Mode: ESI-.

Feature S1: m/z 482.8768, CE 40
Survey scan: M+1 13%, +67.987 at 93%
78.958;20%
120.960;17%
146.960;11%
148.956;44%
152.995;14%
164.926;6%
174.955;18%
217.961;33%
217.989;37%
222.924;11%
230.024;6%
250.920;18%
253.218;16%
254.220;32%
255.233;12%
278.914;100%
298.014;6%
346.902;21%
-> Likely inorganic or metal-containing ion. (p = 0.80). RT 11.4 min.

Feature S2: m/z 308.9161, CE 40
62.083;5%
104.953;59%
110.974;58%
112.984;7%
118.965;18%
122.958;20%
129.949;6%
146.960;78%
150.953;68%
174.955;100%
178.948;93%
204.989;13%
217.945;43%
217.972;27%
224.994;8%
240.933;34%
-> Likely inorganic or metal-containing ion. (p = 0.80) The spectrum may be mixed. RT 11.4 min.

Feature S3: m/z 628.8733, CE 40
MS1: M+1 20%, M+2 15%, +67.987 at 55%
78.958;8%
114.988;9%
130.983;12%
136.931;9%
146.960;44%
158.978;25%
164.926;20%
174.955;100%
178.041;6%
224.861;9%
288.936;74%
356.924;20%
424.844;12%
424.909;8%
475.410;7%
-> Likely inorganic or metal-containing ion. (p = 0.80). RT 11.4 min.

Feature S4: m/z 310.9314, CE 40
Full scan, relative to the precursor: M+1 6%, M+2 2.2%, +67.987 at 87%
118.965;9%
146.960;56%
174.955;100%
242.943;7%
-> Likely inorganic or metal-containing ion. (p = 0.80). RT 11.4 min.

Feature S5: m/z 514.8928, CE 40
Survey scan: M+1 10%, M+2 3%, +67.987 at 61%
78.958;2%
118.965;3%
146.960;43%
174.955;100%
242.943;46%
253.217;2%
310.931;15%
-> Likely inorganic or metal-containing ion. This scan alone may not settle the call. (p = 0.78). RT 11.4 min.

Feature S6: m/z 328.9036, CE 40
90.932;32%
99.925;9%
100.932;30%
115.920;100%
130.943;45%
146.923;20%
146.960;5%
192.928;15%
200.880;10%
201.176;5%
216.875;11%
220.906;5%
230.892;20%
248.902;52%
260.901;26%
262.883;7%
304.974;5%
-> Likely inorganic or metal-containing ion. (p = 0.80) The spectrum may be mixed. RT 11.4 min.

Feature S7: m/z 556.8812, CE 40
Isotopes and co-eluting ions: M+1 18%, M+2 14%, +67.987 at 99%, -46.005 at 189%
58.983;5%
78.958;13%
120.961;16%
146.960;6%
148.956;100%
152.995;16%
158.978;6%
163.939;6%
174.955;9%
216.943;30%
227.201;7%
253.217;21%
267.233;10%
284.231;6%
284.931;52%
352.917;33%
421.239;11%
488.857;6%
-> Likely inorganic or metal-containing ion. (p = 0.80). RT 11.4 min.

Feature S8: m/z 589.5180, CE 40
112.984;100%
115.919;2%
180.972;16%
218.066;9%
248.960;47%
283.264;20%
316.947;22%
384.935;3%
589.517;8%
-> Likely inorganic or metal-containing ion. (p = 0.80) The spectrum may be mixed. RT 11.3 min.

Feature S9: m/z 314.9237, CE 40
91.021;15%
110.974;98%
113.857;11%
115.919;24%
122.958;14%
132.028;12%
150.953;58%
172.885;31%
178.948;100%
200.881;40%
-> Likely inorganic or metal-containing ion. (p = 0.80) The spectrum may be mixed. RT 11.4 min.

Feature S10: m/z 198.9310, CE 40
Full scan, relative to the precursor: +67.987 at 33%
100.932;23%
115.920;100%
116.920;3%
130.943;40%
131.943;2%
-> Likely inorganic or metal-containing ion. (p = 0.80). RT 11.3 min.

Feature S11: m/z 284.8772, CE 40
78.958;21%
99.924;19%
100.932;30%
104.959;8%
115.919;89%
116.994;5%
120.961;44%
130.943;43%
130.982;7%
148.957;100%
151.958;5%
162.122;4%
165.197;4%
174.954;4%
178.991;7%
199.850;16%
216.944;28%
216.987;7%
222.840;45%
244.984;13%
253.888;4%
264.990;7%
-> Likely inorganic or metal-containing ion. (p = 0.80) The spectrum may be mixed. RT 11.3 min.

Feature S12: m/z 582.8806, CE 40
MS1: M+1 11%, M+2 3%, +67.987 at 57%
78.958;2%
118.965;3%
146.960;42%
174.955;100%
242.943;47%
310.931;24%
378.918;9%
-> Likely inorganic or metal-containing ion. (p = 0.80). RT 11.4 min.

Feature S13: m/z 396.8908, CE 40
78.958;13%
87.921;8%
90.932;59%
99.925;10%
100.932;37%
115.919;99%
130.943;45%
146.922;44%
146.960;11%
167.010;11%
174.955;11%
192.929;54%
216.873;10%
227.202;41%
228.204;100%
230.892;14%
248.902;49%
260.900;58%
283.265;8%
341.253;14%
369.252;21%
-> Likely inorganic or metal-containing ion. (p = 0.80) The spectrum may be mixed. RT 11.3 min.

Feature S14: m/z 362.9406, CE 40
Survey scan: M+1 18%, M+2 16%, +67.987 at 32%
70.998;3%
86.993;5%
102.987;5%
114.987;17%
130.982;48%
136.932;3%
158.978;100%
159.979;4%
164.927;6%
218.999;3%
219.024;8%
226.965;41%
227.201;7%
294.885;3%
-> Likely inorganic or metal-containing ion. (p = 0.80). RT 11.4 min.

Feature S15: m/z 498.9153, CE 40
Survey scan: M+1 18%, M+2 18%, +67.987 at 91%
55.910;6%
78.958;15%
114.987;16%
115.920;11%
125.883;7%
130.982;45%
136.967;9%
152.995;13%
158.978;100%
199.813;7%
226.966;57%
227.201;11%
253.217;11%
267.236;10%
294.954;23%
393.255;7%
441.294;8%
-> Likely inorganic or metal-containing ion. (p = 0.80). RT 11.3 min.

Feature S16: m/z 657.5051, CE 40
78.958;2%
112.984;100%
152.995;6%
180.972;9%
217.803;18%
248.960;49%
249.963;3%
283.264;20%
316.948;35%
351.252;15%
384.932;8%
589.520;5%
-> Likely inorganic or metal-containing ion. (p = 0.80) The spectrum may be mixed. RT 11.3 min.

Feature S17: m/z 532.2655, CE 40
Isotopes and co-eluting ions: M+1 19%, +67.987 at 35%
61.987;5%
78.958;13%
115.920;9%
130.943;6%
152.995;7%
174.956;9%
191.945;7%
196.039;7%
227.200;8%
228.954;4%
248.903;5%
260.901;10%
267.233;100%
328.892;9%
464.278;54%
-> Tentatively the lipid LPE 17:1 (C22H44NO7P, [M-H+HCOONa]-). Another ion of the same compound would help confirm this. (p = 0.58). RT 11.4 min.
Peak formulas, by exact mass: m/z 267.233 C17H31O2-; m/z 227.200 C14H27O2-; m/z 78.958 O3P-

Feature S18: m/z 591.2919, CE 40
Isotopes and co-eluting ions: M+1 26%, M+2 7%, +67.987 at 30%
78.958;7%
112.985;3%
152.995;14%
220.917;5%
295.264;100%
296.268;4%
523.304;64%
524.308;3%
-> Tentatively the lipid LPG 19:1 (C25H49O9P, [M-H+HCOONa]-). Another ion of the same compound would help confirm this. (p = 0.61). RT 11.4 min.
Peak formulas, by exact mass: m/z 295.264 C19H35O2-; m/z 78.958 O3P-

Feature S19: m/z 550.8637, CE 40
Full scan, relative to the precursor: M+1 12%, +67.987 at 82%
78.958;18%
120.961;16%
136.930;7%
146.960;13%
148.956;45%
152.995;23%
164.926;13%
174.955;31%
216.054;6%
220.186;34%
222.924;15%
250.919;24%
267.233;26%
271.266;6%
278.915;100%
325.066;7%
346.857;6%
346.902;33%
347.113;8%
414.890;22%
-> Likely inorganic or metal-containing ion. (p = 0.80). RT 11.4 min.

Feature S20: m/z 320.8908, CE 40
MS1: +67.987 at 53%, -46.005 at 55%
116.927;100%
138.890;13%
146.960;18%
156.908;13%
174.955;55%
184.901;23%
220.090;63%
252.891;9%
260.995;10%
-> Likely inorganic or metal-containing ion. (p = 0.80). RT 11.4 min.

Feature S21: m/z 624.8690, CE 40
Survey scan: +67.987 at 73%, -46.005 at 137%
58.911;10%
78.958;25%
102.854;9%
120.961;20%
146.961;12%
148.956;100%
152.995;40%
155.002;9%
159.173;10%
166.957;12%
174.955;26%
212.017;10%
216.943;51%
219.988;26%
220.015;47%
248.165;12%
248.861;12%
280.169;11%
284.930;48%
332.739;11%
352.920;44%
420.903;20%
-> Likely inorganic or metal-containing ion. (p = 0.80). RT 11.4 min.

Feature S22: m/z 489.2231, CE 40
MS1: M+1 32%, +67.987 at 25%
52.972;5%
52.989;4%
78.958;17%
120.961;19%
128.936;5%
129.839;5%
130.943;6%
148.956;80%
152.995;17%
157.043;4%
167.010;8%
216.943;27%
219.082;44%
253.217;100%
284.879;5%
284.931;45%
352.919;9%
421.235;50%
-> Ion C21H39NaO9P-, likely [M-H+HCOONa]- of C20H39O7P; structure open. Another ion of the same compound would help confirm this. (p = 0.73). RT 11.3 min.
Peak formulas, by exact mass: m/z 253.217 C16H29O2-; m/z 78.958 O3P-

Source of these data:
Source: Edwardsiella tarda
Acquired on: Agilent 6470A
Preparation in this study: Cells grown in M9 with or without Arg for 5 h, quenched in cold methanol, extracted with methanol, dried, redissolved in 80% methanol; Vanquish UHPLC with C18 column, Orbitrap MS, Compound Discoverer.
This injection: material: Bacterial cells; medium: M9 minimal medium; time: 5 h; strain: ATCC 15947; treatment: exogenous L-arginine
Data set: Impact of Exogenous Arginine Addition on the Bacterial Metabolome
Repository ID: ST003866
